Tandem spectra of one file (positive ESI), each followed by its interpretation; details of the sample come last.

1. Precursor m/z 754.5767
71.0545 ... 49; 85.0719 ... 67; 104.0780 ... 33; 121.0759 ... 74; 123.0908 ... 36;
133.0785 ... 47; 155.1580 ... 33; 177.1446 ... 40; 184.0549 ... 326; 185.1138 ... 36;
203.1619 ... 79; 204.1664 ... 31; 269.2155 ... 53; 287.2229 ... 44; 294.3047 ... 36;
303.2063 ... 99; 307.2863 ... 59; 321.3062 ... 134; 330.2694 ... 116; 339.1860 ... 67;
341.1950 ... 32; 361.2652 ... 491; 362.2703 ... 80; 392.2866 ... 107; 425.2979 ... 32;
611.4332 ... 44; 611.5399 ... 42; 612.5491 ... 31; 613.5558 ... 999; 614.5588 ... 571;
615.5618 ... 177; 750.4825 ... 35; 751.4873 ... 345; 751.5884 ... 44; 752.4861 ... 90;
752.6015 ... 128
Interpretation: Tentative composition C43H81NO7P+. A better scan would help confirm this. Retention time: 515 s.

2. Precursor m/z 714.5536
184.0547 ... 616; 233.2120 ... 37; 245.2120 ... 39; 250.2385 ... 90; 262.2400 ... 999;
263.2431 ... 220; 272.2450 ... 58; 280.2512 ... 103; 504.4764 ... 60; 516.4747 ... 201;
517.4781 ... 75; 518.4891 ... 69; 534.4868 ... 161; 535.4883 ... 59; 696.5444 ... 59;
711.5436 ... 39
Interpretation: Tentative composition C40H76NO9+. A better scan would help confirm this. Retention time: 541 s.

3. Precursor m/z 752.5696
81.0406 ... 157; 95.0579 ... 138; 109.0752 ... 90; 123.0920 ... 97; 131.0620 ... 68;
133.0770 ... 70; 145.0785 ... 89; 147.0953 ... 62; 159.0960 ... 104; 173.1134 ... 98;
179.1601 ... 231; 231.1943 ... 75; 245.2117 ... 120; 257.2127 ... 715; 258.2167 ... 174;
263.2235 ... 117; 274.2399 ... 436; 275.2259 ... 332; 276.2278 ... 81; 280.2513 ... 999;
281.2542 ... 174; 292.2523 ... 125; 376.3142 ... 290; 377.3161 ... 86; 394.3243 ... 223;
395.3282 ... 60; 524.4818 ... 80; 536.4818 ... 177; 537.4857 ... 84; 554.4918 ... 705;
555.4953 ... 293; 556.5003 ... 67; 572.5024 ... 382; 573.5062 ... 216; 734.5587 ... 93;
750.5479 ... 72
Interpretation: Tentative composition C43H78NO9+. Another ion of the same compound would help confirm this. Retention time: 560 s.

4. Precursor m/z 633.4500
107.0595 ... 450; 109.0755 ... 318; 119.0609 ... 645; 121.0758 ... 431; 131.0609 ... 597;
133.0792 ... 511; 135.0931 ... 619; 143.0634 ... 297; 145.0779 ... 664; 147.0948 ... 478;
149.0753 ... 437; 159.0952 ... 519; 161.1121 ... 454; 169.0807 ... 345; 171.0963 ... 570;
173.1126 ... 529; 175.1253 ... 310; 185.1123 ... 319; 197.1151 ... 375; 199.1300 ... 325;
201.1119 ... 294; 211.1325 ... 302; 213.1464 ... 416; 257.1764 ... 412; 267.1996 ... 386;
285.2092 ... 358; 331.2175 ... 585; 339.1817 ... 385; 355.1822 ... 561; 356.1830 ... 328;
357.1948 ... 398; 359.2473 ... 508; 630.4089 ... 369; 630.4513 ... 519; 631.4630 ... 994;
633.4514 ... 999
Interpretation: By mass alone: 131.0609 C8H7N2+, 121.0758 C7H9N2+, 119.0609 C7H7N2+, 109.0755 C6H9N2+. Retention time: 483 s.

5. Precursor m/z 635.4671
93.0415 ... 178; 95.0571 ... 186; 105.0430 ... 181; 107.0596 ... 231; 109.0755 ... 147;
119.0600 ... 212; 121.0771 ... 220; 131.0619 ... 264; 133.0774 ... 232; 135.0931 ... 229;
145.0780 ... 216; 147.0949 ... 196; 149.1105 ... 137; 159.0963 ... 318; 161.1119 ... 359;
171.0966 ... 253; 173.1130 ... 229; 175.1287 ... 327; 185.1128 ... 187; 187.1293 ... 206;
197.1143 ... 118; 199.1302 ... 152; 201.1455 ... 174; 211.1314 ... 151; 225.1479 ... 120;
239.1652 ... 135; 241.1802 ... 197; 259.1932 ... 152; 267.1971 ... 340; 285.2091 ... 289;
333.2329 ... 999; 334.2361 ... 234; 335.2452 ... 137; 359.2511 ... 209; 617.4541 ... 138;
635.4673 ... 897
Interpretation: Mass differences fit H2O to 617.4541. By mass alone: 119.0600 C7H7N2+, 109.0755 C6H9N2+. Retention time: 492 s.

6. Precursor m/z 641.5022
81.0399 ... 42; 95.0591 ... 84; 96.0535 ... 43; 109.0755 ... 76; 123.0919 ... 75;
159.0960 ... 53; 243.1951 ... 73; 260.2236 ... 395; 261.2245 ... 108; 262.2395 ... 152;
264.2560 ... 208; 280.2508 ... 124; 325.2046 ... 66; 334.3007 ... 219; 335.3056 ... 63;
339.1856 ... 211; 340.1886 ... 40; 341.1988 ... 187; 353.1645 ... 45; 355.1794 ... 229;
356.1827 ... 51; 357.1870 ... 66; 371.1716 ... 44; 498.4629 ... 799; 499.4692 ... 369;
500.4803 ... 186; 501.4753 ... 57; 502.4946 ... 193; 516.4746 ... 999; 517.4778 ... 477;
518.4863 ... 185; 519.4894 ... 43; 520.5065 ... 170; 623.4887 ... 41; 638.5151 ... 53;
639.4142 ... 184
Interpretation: Mass differences fit C2H8NO4P to 500.4803. By mass alone: 123.0919 C7H11N2+, 109.0755 C6H9N2+. Retention time: 511 s.

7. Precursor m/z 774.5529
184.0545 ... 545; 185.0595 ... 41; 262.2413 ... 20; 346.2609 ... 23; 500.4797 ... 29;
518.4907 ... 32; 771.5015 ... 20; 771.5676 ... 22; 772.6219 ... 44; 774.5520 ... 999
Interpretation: Tentative composition C43H77NNaO9+. A better scan would help confirm this. Retention time: 562 s.

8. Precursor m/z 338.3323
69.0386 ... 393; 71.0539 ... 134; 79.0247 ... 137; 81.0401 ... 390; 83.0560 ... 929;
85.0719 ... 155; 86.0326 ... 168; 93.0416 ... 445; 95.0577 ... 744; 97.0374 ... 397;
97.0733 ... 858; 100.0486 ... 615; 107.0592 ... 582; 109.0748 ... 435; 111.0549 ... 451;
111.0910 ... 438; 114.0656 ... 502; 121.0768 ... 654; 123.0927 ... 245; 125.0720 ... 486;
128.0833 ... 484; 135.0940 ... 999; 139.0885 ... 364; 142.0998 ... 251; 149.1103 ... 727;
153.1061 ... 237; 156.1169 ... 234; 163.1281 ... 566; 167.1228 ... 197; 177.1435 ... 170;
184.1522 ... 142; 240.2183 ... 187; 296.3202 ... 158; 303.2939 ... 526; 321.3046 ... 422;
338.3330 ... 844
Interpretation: Mass differences fit NH3 to 321.3046, H2O + NH3 to 303.2939, C2H2O to 296.3202. By mass alone: 114.0656 C4H8N3O+, 111.0549 C5H7N2O+. Retention time: 521 s.

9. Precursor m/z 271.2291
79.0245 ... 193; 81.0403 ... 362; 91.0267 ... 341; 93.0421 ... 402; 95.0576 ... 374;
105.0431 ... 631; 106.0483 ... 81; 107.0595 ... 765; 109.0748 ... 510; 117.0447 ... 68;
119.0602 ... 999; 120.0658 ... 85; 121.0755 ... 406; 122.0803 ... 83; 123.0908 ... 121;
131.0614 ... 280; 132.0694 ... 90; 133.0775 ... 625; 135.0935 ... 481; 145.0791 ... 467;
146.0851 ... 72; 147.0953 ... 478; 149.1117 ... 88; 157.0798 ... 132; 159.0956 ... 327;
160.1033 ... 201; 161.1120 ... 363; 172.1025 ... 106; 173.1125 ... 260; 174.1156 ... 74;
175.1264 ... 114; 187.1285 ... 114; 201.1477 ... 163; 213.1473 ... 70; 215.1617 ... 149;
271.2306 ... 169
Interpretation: Unknown. Retention time: 499 s.

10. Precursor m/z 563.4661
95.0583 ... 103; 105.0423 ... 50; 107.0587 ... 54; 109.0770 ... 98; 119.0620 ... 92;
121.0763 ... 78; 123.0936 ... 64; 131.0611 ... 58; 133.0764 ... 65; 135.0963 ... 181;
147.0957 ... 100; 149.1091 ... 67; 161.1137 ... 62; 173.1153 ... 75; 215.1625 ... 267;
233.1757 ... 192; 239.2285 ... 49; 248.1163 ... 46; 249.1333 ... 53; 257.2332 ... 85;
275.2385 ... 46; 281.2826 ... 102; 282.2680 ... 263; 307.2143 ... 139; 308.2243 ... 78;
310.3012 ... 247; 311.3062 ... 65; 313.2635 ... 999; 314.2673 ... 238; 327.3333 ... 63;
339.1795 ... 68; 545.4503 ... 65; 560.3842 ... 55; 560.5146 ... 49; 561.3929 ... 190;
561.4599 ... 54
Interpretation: By mass alone: 121.0763 C7H9N2+. Retention time: 532 s.

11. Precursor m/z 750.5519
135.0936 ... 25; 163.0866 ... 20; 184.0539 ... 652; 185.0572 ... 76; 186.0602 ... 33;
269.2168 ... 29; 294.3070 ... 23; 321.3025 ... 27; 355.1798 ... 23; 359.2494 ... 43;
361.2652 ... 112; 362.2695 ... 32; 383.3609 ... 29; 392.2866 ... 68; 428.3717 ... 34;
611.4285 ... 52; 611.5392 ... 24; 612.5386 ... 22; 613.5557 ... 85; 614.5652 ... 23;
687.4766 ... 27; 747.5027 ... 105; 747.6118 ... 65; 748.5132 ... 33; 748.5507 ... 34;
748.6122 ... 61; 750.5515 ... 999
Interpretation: Tentative composition C41H77NNaO9+. Another ion of the same compound would help confirm this. Retention time: 556 s.

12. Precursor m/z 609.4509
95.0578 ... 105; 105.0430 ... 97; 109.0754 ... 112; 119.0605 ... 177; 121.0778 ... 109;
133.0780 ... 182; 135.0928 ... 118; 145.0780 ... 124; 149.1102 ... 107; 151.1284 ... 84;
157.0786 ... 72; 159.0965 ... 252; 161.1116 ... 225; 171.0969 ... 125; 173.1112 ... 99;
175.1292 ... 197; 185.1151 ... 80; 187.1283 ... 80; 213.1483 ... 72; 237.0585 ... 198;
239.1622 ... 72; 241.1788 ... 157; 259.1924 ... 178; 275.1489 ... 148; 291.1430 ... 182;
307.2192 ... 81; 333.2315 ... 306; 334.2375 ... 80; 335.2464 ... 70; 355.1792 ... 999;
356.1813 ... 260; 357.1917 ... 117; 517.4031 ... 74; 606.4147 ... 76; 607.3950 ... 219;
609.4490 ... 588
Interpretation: By mass alone: 119.0605 C7H7N2+. Retention time: 522 s.

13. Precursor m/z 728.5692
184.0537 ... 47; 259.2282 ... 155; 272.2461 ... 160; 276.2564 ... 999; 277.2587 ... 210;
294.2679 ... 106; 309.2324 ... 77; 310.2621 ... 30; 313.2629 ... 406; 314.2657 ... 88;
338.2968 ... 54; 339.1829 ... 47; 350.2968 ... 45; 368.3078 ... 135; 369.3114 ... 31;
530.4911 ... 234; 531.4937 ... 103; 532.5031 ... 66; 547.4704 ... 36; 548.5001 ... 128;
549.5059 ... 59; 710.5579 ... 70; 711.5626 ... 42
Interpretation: Tentative composition C41H78NO9+. A better scan would help confirm this. Some main peaks are unassigned, so the spectrum may be mixed. Retention time: 555 s.

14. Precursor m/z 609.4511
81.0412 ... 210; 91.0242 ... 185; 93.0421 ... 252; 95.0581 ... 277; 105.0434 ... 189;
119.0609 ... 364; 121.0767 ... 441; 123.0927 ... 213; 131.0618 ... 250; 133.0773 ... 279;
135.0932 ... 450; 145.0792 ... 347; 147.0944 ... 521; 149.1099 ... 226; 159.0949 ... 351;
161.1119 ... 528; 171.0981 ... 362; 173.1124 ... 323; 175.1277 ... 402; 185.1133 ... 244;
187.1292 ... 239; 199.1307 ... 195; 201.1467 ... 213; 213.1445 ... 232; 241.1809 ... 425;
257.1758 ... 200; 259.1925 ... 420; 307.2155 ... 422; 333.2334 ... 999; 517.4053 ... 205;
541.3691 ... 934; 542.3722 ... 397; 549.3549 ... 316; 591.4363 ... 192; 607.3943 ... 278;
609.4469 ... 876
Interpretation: By mass alone: 119.0609 C7H7N2+. Retention time: 478 s.

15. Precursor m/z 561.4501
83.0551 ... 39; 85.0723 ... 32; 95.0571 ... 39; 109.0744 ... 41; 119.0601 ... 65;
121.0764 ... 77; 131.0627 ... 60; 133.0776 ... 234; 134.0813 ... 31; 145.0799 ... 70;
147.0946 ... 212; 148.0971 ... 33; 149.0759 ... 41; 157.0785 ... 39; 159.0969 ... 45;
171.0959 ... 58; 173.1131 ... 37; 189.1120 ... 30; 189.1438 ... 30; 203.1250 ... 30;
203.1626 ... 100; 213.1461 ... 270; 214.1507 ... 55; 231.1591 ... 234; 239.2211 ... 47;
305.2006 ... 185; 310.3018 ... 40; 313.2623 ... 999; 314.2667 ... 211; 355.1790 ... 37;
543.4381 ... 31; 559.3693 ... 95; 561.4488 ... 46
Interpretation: By mass alone: 121.0764 C7H9N2+, 119.0601 C7H7N2+. Ranked ion formulas (unconfirmed): C30H61N2O7+ (score 0.11, explains 35%). Retention time: 509 s.

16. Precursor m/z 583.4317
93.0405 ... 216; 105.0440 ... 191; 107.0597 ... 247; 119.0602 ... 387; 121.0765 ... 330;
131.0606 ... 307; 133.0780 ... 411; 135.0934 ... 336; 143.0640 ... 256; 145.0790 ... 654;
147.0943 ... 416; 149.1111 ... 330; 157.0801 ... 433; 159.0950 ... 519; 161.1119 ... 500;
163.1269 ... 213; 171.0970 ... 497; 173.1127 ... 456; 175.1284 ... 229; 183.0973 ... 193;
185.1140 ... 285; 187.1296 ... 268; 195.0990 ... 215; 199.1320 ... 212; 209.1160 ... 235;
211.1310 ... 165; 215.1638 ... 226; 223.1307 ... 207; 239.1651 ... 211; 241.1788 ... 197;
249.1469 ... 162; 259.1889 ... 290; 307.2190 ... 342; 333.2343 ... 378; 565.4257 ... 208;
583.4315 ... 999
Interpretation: By mass alone: 131.0606 C8H7N2+, 121.0765 C7H9N2+, 119.0602 C7H7N2+. Retention time: 512 s.

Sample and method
Organism: Sarcophyton glaucum
Mass spectrometer: maXis
Study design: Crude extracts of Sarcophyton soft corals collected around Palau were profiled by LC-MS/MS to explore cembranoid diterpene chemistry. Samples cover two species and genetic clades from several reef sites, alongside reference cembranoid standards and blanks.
Extract: dichloromethane-methanol (1:1)
Setting: Peleliu
Material: soft coral crude extract
Latitude and longitude as deposited: 6.98 N, 134.22 E
Strain: S. glaucum clade F
Method: C18 reverse phase, ESI positive, maXis
Study: Sarcophyton coral samples from Palau
Keywords: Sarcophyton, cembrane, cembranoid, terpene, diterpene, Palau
